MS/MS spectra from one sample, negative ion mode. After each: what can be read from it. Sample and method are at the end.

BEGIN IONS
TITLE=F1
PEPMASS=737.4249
61.9882 13
78.9590 11 O3P-
209.1182 81 C12H17O3-
227.1289 18 C12H19O4-
235.0820 14 C9H15O7-
253.0934 12 C9H17O8-
255.2328 100 C16H31O2-
256.2358 7
491.3218 9
737.4230 43 C36H66O13P- (precursor)
END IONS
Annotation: Tentative composition C36H66O13P-. Confidence 0.58. CE 27.5.

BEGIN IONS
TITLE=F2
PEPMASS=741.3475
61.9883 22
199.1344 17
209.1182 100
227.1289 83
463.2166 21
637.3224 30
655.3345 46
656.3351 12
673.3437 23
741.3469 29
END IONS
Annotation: No annotation. CE 27.5.

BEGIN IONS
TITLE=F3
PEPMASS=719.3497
59.0138 12 C2H3O2-
61.9883 68
71.0138 9 C3H3O2-
169.1234 42 C10H17O2-
197.1183 72 C11H17O3-
209.1182 100 C12H17O3-
210.1217 9
687.3231 77 C33H51O15- loss of CH4O
688.3271 19
719.3526 84 C34H55O16- (precursor)
END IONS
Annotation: Tentative composition C34H55O16-. Confidence 0.59. CE 27.5.

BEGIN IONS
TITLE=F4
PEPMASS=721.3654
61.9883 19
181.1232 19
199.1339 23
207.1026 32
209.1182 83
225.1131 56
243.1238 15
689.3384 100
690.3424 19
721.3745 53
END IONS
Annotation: Ranked ion formulas (unconfirmed): C34H57O16- (score 0.88, explains 84%). Under C34H57O16-: peaks explained: 689.3384 C33H53O15-, 243.1238 C12H19O5-, 225.1131 C12H17O4-, 209.1182 C12H17O3-, 207.1026 C12H15O3-, 199.1339 C11H19O3-, 181.1232 C11H17O2-. CE 27.5.

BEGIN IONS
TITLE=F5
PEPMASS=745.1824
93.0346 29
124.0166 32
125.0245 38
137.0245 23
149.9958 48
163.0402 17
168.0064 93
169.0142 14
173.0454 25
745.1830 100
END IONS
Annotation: Ranked ion formulas (unconfirmed): C31H37O21- (score 0.85, explains 95%). Top candidate: [M-H]- of C31H38O21. Under C31H37O21-: fragment formulas: 173.0454 C7H9O5-, 169.0142 C7H5O5-, 163.0402 C9H7O3-, 137.0245 C7H5O3-, 125.0245 C6H5O3-, 93.0346 C6H5O-. CE 27.5.

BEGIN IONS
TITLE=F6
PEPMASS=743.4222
59.0138 6 C2H3O2-
61.9883 4
116.9287 7
171.1027 100 C9H15O3-
172.1062 7
235.0821 6 C9H15O7-
253.0928 10 C9H17O8-
275.2021 5 C18H27O2-
293.2123 40 C18H29O3-
294.2144 4
END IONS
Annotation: Tentative composition C38H63O14-. Confidence 0.80. CE 27.5.

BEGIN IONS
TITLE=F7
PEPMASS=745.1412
59.0138 9 C2H3O2-
71.0138 9 C3H3O2-
85.0295 20 C4H5O2-
113.0245 34 C5H5O3-
175.0247 16 C6H7O6-
284.0324 77 C15H8O6-•
299.0559 100 C16H11O6-
300.0594 9
475.0880 64 C22H19O12-
476.0916 10
END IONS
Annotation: Tentative composition C37H29O17-. Confidence 0.59. CE 27.5.

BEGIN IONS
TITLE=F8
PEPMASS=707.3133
57.0345 27 C3H5O-
59.0138 17 C2H3O2-
93.0346 50 C6H5O-
111.0088 18 C5H3O3-
129.0195 15 C5H5O4-
173.0455 16 C7H9O5-
371.2437 16 C20H35O6-
533.2964 100 C26H45O11- loss of C6H6O6
534.3004 17
619.2969 46 C29H47O14- loss of C3H4O3
END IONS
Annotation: Tentative composition C32H51O17-. Confidence 0.59. CE 27.5.

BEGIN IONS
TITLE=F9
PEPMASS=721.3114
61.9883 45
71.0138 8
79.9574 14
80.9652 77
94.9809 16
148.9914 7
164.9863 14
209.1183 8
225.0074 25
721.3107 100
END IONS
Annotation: Low-mass fragments fit 71.0138 C3H3O2-. Ranked ion formulas (unconfirmed): C38H49N4O6S2- (score 0.17, explains 100%). CE 27.5.

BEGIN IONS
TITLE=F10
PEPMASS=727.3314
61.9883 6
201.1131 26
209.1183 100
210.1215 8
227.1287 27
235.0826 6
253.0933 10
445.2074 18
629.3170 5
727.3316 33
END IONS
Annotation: Not annotated. CE 27.5.

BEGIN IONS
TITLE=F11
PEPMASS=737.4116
59.0138 6 C2H3O2-
61.9883 5
69.0345 4 C4H5O-
71.0138 5 C3H3O2-
161.0967 4 C11H13O-
179.1079 7 C11H15O2-
197.1182 42 C11H17O3-
277.2173 49 C18H29O2-
278.2209 4
737.4113 100 C39H61O13- (precursor)
END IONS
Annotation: Tentative composition C39H61O13-. Confidence 0.81. CE 27.5.

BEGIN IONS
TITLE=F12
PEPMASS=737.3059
61.9883 36
71.0138 7 C3H3O2-
79.9574 11
80.9652 68 HO3S-
94.9809 17 CH3O3S-
152.9861 7 C3H5O5S-
164.9861 12 C4H5O5S-
183.1391 6 C11H19O2-
225.0074 24 C6H9O7S-
737.3056 100 C33H53O16S- (precursor)
END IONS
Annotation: Tentative composition C33H53O16S-. Confidence 0.77. CE 27.5.

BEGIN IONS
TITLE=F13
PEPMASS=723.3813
61.9883 4
83.0501 4
125.0246 4 C6H5O3-
201.1132 22 C10H17O4-
209.1182 100 C12H17O3-
210.1216 7
227.1288 14 C12H19O4-
253.0929 7 C9H17O8-
373.2593 7 C20H37O6-
445.2077 5 C21H33O10-
END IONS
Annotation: Tentative composition C34H59O16-. Confidence 0.75. CE 27.5.

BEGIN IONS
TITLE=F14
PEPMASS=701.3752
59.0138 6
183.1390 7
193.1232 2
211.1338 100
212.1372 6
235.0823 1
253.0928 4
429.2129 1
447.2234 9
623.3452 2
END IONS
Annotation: Ranked ion formulas (unconfirmed): C35H57O14- (score 0.89, explains 91%). Under C35H57O14-: assigned ions: 447.2234 C21H35O10-, 211.1338 C12H19O3-, 183.1390 C11H19O2-, 59.0138 C2H3O2-. CE 27.5.

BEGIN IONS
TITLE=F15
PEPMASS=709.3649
57.0345 10 C3H5O-
67.0189 9 C4H3O-
71.0138 10 C3H3O2-
87.0088 14 C3H3O3-
93.0346 68 C6H5O-
111.0451 9 C6H7O2-
173.0454 25 C7H9O5-
535.3121 49 C26H47O11- loss of C7H10O5
621.3134 17 C29H49O14- loss of C4H8O2
709.3649 100 C33H57O16- (precursor)
END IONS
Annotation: Tentative composition C33H57O16-. Confidence 0.76. CE 27.5.

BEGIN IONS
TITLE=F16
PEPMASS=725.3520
61.9882 8
209.1182 100 C12H17O3-
211.1339 76 C12H19O3-
227.1284 25 C12H19O4-
253.0919 8
445.2053 14
447.2218 7
639.3383 11
657.3465 7
725.3510 51 C34H58ClO14- (precursor)
END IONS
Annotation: Tentative composition C34H58ClO14-. Confidence 0.51. CE 27.5.

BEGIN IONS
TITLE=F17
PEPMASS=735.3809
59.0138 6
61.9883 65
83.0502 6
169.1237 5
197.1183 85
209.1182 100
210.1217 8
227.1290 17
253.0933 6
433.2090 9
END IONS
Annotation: Low-mass fragments fit 169.1237 C10H17O2-, 83.0502 C5H7O-, 59.0138 C2H3O2-. CE 27.5.

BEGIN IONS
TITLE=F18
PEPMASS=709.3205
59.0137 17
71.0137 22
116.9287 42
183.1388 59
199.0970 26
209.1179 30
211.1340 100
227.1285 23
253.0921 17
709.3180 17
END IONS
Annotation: Low-mass fragments fit 71.0137 C3H3O2-, 59.0137 C2H3O2-. CE 27.5.

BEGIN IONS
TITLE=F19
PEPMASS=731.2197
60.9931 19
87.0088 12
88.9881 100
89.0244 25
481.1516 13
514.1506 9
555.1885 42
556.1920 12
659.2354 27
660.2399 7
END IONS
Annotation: Neutral losses: C6H8O6 to 555.1885. Low-mass fragments fit 89.0244 C3H5O3-, 87.0088 C3H3O3-. Commonly read as 89.0244 (lactate), though other structures fit. CE 27.5.

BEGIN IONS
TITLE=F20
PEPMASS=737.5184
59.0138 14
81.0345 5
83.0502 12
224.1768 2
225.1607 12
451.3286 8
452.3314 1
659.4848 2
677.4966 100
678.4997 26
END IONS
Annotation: Low-mass fragments fit 83.0502 C5H7O-, 59.0138 C2H3O2-. CE 27.5.

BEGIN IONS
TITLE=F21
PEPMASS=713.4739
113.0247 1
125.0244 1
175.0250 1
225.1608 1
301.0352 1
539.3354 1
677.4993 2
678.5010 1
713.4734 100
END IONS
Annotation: Neutral losses: HCl to 677.4993. Low-mass fragments fit 125.0244 C6H5O3-, 113.0247 C5H5O3-. Commonly read as 113.0247 (hexuronic acid or hexose fragment), though other structures fit. CE 27.5.

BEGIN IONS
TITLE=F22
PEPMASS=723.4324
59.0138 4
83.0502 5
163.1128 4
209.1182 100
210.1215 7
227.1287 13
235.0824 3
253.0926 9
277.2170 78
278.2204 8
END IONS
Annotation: Ranked ion formulas (unconfirmed): C39H63O12- (score 0.90, explains 89%). Under C39H63O12-: fragments: 277.2170 C18H29O2-, 253.0926 C9H17O8-, 227.1287 C12H19O4-, 209.1182 C12H17O3-, 83.0502 C5H7O-. CE 27.5.

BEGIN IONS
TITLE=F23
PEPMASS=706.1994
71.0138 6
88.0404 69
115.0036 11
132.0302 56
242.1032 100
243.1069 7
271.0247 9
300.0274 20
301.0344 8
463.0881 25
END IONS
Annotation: Low-mass fragments fit 115.0036 C4H3O4-, 88.0404 C3H6NO2-, 71.0138 C3H3O2-. CE 27.5.

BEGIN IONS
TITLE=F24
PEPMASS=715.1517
59.0138 32 C2H3O2-
147.0453 89 C9H7O2-
165.0558 72 C9H9O3-
207.0662 55 C11H11O4-
255.0295 14
271.0246 31
300.0275 75 C15H8O7-•
301.0344 33
463.0881 100 C21H19O12-
464.0912 13
END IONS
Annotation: Likely formula C33H32O18 ([M-H]-, ion C33H31O18-). Likely class: Flavonoids. Confidence 0.80. CE 27.5.

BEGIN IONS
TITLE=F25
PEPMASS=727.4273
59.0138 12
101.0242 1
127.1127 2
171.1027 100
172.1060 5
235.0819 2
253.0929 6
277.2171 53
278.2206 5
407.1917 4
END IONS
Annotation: Low-mass fragments fit 171.1027 C9H15O3-, 59.0138 C2H3O2-. CE 27.5.

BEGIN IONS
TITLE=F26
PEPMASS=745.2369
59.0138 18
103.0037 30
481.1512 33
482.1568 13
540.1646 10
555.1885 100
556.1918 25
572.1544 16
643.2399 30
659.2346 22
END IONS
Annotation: Low-mass fragments fit 103.0037 C3H3O4-, 59.0138 C2H3O2-. CE 27.5.

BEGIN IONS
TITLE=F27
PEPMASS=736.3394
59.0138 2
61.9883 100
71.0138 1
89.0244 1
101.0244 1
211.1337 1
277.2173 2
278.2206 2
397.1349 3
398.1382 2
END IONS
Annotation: Ranked ion formulas (unconfirmed): C33H54NO17- (score 0.89, explains 94%). CE 27.5.

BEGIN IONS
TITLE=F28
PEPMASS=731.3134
93.0347 1
119.0503 94 C8H7O-
120.0536 4
163.0401 100 C9H7O3-
164.0435 5
325.0927 17 C15H17O8-
326.0960 2
END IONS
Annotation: Tentative composition C34H51O17-. Confidence 0.66. CE 27.5.

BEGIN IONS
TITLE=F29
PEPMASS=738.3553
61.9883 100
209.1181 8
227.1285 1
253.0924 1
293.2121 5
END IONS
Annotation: Ranked ion formulas (unconfirmed): C46H48N3O6- (score 0.16, explains 94%). CE 27.5.

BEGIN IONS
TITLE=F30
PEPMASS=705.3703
61.9883 100
101.0245 3
165.1284 4 C11H17O-
183.1389 37 C11H19O2-
209.1182 36 C12H17O3-
210.1217 3
227.1288 6 C12H19O4-
673.3437 41 C33H53O14- loss of CH4O
674.3476 7
705.3735 4 C34H57O15- (precursor)
END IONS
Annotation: Tentative composition C34H57O15-. Confidence 0.81. CE 27.5.

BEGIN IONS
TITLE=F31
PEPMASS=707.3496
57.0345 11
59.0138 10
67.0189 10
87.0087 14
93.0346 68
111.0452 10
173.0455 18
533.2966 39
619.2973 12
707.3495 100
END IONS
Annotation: Low-mass fragments fit 111.0452 C6H7O2-, 93.0346 C6H5O-, 87.0087 C3H3O3-, 67.0189 C4H3O-, 59.0138 C2H3O2-, 57.0345 C3H5O-. Commonly read as 93.0346 (phenolate), though other structures fit. CE 27.5.

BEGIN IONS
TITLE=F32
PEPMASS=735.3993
71.0138 8 C3H3O2-
78.9859 7 CH3O2S-
79.9574 11
80.9652 77 HO3S-
94.9809 18 CH3O3S-
148.9914 7 C4H5O4S-
152.9863 7 C3H5O5S-
164.9863 14 C4H5O5S-
225.0075 19 C6H9O7S-
735.3989 100 C36H63O13S- (precursor)
END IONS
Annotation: Likely formula C36H64O13S ([M-H]-, ion C36H63O13S-). Likely class: Glycerolipids. Confidence 0.88. CE 27.5.

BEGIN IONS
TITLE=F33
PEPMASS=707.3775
78.9591 100 O3P-
96.9697 8 H2O4P-
152.9959 55 C3H6O5P-
209.1181 46 C12H17O3-
311.2231 15 C18H31O4-
395.1475 8 C16H28O9P-
447.2153 15 C21H36O8P-
675.3510 48 C33H56O12P- loss of CH4O
676.3542 10
707.3775 36 C34H60O13P- (precursor)
END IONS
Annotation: Tentative composition C34H60O13P-. CE 27.5.

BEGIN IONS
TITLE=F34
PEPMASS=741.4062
59.0138 6 C2H3O2-
97.0660 6 C6H9O-
151.1128 13 C10H15O-
169.1234 80 C10H17O2-
197.1182 11 C11H17O3-
209.1181 6 C12H17O3-
213.1131 10 C11H17O4-
291.1971 6 C18H27O3-
309.2068 7 C18H29O4-
741.4069 100 C38H61O14- (precursor)
END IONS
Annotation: Likely formula C38H62O14 ([M-H]-, ion C38H61O14-). Confidence 0.75. CE 27.5.

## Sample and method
Species named by the depositors: Biancaea decapetala
MS platform: Q Exactive
Project: Reference metabolome of Biancaea decapetala, several tissues, redundant spectra removed
